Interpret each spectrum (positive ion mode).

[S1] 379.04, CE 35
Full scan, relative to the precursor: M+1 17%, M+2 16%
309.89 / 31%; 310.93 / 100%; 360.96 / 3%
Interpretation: Likely inorganic or metal-containing ion. Confidence 0.80. It comes off at 9.3 min.

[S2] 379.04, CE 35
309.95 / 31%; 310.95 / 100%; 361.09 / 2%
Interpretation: Likely inorganic or metal-containing ion. A better scan would help confirm this. Confidence 0.78. It comes off at 9.3 min.

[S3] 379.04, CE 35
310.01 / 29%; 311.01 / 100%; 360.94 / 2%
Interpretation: Likely inorganic or metal-containing ion. A better scan would help confirm this. Confidence 0.78. It comes off at 9.4 min.

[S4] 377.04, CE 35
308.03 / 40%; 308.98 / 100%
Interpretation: Likely inorganic or metal-containing ion. A better scan would help confirm this. Confidence 0.78. It comes off at 9.4 min.

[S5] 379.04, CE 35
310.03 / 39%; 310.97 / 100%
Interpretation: Likely inorganic or metal-containing ion. A better scan would help confirm this. Confidence 0.78. It comes off at 9.6 min.

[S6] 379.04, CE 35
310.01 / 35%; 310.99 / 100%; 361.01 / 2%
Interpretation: Likely inorganic or metal-containing ion. A better scan would help confirm this. Confidence 0.78. It comes off at 9.6 min.

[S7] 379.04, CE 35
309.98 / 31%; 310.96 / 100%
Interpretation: Likely inorganic or metal-containing ion. A better scan would help confirm this. Confidence 0.78. It comes off at 9.6 min.

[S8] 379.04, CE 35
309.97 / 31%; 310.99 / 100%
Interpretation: Likely inorganic or metal-containing ion. A better scan would help confirm this. Confidence 0.78. It comes off at 9.7 min.

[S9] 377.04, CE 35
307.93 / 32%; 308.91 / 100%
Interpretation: Likely inorganic or metal-containing ion. A better scan would help confirm this. Confidence 0.78. It comes off at 9.8 min.

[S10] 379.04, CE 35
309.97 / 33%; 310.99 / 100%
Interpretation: Likely inorganic or metal-containing ion. A better scan would help confirm this. Confidence 0.78. It comes off at 9.9 min.

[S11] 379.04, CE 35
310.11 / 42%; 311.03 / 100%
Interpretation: Likely inorganic or metal-containing ion. A better scan would help confirm this. Confidence 0.78. It comes off at 9.9 min.

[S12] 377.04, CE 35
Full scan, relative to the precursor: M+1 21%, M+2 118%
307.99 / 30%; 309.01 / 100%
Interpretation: Likely inorganic or metal-containing ion. A better scan would help confirm this. Confidence 0.78. It comes off at 9.9 min.

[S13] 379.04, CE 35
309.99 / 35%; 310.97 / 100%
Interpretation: Likely inorganic or metal-containing ion. A better scan would help confirm this. Confidence 0.78. It comes off at 10.0 min.

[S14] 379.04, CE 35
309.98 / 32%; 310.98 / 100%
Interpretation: Likely inorganic or metal-containing ion. A better scan would help confirm this. Confidence 0.78. It comes off at 10.0 min.

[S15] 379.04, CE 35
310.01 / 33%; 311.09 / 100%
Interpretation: Likely inorganic or metal-containing ion. A better scan would help confirm this. Confidence 0.78. It comes off at 10.0 min.

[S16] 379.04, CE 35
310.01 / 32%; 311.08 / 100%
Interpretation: Likely inorganic or metal-containing ion. A better scan would help confirm this. Confidence 0.78. It comes off at 10.0 min.

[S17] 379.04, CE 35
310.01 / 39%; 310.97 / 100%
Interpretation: Likely inorganic or metal-containing ion. A better scan would help confirm this. Confidence 0.78. It comes off at 10.1 min.

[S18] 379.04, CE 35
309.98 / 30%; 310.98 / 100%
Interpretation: Likely inorganic or metal-containing ion. Confidence 0.80. It comes off at 10.1 min.

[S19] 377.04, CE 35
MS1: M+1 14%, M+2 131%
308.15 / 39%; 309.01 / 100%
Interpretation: Likely inorganic or metal-containing ion. A better scan would help confirm this. Confidence 0.78. It comes off at 10.1 min.

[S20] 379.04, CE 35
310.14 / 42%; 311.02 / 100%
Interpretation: Likely inorganic or metal-containing ion. A better scan would help confirm this. Confidence 0.78. It comes off at 10.1 min.

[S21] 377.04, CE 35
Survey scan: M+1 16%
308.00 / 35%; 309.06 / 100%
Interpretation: Likely inorganic or metal-containing ion. A better scan would help confirm this. Confidence 0.78. It comes off at 10.1 min.

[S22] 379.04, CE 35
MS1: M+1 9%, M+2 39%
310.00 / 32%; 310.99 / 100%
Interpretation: Likely inorganic or metal-containing ion. A better scan would help confirm this. Confidence 0.78. It comes off at 10.1 min.

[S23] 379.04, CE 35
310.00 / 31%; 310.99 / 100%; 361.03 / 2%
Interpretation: Likely inorganic or metal-containing ion. A better scan would help confirm this. Confidence 0.78. It comes off at 10.9 min.

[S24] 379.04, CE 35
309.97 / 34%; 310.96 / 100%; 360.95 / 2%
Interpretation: Likely inorganic or metal-containing ion. A better scan would help confirm this. Confidence 0.78. It comes off at 11.0 min.

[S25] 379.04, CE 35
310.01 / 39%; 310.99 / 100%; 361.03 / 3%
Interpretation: Likely inorganic or metal-containing ion. A better scan would help confirm this. Confidence 0.78. It comes off at 11.0 min.

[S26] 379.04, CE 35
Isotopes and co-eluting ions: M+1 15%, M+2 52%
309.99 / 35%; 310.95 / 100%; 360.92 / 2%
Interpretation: Likely inorganic or metal-containing ion. A better scan would help confirm this. Confidence 0.78. It comes off at 11.0 min.

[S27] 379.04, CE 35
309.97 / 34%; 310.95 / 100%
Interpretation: Likely inorganic or metal-containing ion. A better scan would help confirm this. Confidence 0.78. It comes off at 11.0 min.

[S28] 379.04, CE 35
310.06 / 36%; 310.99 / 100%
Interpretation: Likely inorganic or metal-containing ion. A better scan would help confirm this. Confidence 0.78. It comes off at 11.1 min.

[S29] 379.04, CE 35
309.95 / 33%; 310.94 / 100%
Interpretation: Likely inorganic or metal-containing ion. A better scan would help confirm this. Confidence 0.78. It comes off at 11.1 min.

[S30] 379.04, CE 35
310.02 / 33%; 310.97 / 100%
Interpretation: Likely inorganic or metal-containing ion. Confidence 0.80. It comes off at 11.1 min.

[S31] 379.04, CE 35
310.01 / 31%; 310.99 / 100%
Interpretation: Likely inorganic or metal-containing ion. A better scan would help confirm this. Confidence 0.78. It comes off at 11.2 min.

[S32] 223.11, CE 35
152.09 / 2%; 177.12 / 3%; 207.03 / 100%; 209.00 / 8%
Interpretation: Tentative composition C11H15N2O3+. This ion alone may not settle the call. It comes off at 11.6 min.

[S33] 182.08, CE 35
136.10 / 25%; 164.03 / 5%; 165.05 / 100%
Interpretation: Tentative composition C9H12NO3+. Confidence 0.66. It comes off at 11.7 min.

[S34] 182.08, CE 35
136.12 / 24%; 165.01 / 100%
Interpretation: Tentative composition C9H12NO3+. A better scan would help confirm this. It comes off at 11.7 min.

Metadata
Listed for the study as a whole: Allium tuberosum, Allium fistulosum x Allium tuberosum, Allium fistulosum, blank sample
Acquired on: LTQ-FT (Thermo Fisher Scientific)
Run details: tissue: leaf; organism: Allium tuberosum; cultivar: Kinumidori
Title: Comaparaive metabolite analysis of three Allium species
